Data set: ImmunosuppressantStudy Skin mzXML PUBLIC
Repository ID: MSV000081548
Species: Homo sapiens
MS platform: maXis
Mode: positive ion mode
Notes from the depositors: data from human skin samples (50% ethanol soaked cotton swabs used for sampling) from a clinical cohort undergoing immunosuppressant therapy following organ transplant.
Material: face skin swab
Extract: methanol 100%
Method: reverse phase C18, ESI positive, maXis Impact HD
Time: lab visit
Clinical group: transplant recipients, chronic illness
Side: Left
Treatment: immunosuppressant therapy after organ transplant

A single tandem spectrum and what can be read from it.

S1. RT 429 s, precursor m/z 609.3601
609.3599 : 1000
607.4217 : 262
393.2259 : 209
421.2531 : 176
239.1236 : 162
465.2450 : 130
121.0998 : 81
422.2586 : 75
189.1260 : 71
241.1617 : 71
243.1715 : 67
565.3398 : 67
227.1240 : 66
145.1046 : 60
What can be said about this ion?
No formula scored well. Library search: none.
